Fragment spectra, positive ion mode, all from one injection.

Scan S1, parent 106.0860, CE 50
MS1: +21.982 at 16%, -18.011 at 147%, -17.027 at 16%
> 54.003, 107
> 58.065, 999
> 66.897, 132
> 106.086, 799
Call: The ion is C4H12NO2+. (p = 1.00). RT 295 s.
Structure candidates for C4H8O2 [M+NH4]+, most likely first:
0.20 4-Hydroxy-2-butanone, CC(=O)CCO
0.80 not listed
Peaks:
106.086 C4H12NO2+ precursor
58.065 C3H8N+ (loss of CH4O2)

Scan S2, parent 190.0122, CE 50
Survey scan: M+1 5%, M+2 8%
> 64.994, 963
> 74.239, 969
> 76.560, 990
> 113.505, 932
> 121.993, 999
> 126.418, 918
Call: The ion is C5H5KN5O+. This ion alone may not settle the call. Some main peaks are unassigned, so the spectrum may be mixed. RT 295 s.

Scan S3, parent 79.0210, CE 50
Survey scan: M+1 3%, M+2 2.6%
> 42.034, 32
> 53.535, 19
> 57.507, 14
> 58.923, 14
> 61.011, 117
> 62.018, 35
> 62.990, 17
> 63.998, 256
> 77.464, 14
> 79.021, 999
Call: Likely Dimethyl sulfoxide, C[S+](C)[O-] (C2H6OS, [M+H]+). (p = 0.89). RT 295 s.
Structure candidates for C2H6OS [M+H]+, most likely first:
0.89 Dimethyl sulfoxide, C[S+](C)[O-]
0.11 not listed
Peaks:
79.021 C2H7OS+ precursor
62.990 CH3OS+ (loss of CH4)
61.011 C2H5S+ (loss of H2O)

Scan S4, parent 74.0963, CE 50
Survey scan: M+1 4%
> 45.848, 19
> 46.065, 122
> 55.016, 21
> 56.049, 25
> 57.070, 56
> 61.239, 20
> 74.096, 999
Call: The ion is C4H12N+. Likely class: Organonitrogen compounds. May be an in-source fragment. (p = 1.00). RT 295 s.
Peaks:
74.096 C4H12N+ precursor
57.070 C4H9+ (loss of NH3)
46.065 C2H8N+ (loss of C2H4)

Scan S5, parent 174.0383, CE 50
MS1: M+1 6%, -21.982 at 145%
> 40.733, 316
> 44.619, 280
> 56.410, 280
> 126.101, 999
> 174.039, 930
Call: The ion is C5H5N5NaO+. This ion alone may not settle the call. Some main peaks are unassigned, so the spectrum may be mixed. RT 296 s.

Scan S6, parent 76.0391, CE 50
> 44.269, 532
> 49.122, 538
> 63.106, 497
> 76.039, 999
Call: The ion is C2H6NO2+. This scan alone may not settle the call. Some main peaks are unassigned, so the spectrum may be mixed. RT 296 s.

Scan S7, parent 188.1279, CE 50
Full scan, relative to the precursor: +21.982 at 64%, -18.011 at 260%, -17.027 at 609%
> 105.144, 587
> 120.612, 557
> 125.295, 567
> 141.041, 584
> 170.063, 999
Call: The ion is C9H18NO3+. This scan alone may not settle the call. Some main peaks are unassigned, so the spectrum may be mixed. RT 296 s.

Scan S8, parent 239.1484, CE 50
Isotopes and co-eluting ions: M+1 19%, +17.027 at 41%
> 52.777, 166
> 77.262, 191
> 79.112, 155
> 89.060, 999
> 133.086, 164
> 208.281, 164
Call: Tentatively pentaethylene glycol, OCCOCCOCCOCCOCCO (C10H22O6, [M+H]+). (p = 0.59). RT 297 s.
Structure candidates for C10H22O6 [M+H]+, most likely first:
0.59 pentaethylene glycol, OCCOCCOCCOCCOCCO
0.03 COCC(O)COCCOCCOCCO
0.38 not listed
Peaks:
133.086 C6H13O3+ (loss of C4H10O3)
89.060 C4H9O2+ (loss of C6H14O4)

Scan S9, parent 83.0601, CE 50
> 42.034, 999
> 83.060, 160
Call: The ion is C4H7N2+. This scan alone may not settle the call. (p = 0.98). RT 297 s.
Peaks:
83.060 C4H7N2+ precursor
42.034 C2H4N+ (loss of C2H3N)

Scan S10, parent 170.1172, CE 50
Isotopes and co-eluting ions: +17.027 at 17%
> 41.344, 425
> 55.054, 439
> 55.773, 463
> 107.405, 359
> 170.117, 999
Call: The ion is C9H16NO2+. This scan alone may not settle the call. RT 297 s.

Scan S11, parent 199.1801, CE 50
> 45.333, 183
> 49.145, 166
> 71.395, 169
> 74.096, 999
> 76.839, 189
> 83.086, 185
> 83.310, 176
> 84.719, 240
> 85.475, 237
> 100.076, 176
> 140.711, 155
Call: C11H23N2O+; most likely C11H22N2O as [M+H]+. No structure assigned. Some main peaks are unassigned, so the spectrum may be mixed. RT 297 s.

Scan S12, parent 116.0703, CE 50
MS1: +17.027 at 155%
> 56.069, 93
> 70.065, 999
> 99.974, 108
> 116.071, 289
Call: C5H10NO2+; most likely C5H9NO2 as [M+H]+. No structure assigned. (p = 0.84). RT 297 s.
Structure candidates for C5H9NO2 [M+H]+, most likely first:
0.37 Proline, O=C(O)C1CCCN1
0.63 not listed
Peaks:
116.071 C5H10NO2+ precursor
70.065 C4H8N+ (loss of CH2O2)

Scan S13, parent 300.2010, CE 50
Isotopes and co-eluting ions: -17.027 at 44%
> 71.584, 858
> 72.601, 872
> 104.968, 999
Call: The ion is C12H30NO7+. This scan alone may not settle the call. Some main peaks are unassigned, so the spectrum may be mixed. RT 298 s.

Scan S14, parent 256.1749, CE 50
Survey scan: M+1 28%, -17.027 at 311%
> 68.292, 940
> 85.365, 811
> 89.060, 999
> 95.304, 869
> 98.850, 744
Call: The ion is C10H26NO6+. This ion alone may not settle the call. Some main peaks are unassigned, so the spectrum may be mixed. RT 298 s.

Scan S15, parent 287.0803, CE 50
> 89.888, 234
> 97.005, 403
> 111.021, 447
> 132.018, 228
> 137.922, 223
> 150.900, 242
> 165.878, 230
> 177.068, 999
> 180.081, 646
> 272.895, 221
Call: Tentative composition C9H21O6P2+. This scan alone may not settle the call. RT 298 s.

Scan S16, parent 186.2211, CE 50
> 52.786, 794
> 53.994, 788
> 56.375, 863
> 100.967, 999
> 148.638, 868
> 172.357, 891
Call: The ion is C12H28N+. This scan alone may not settle the call. Some main peaks are unassigned, so the spectrum may be mixed. The spectrum may be mixed. RT 298 s.

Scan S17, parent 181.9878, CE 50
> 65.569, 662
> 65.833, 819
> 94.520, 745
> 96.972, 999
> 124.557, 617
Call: Likely inorganic or metal-containing ion. This scan alone may not settle the call. (p = 0.78). RT 298 s.

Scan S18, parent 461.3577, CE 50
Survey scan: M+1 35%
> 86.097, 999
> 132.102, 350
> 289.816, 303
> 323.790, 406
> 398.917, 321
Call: Tentative composition C24H49N2O6+. Likely class: Carboxylic acids and derivatives. (p = 0.76). RT 299 s.
Peaks:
132.102 C6H14NO2+
86.097 C5H12N+

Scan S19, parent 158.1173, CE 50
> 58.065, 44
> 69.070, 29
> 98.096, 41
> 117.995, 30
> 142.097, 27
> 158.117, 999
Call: C8H16NO2+; most likely C8H15NO2 as [M+H]+. No structure assigned. (p = 0.89). RT 299 s.
Structure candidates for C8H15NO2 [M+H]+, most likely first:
0.37 methyl azepane-2-carboxylate, COC(=O)C1CCCCCN1
0.06 methyl (3S)-1-methylpiperidine-3-carboxylate, COC(=O)C1CCCN(C)C1
0.57 not listed
Peaks:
158.117 C8H16NO2+ precursor
98.096 C6H12N+ (loss of C2H4O2)
69.070 C5H9+ (loss of C3H7NO2)
58.065 C3H8N+ (loss of C5H8O2)

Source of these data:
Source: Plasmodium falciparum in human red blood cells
MS platform: Thermo Orbitrap Exploris 240
Time: 12 h
Health: infected
Dose: 41 µM
Material: red blood cells
Strain: PfD7-GFP
Sample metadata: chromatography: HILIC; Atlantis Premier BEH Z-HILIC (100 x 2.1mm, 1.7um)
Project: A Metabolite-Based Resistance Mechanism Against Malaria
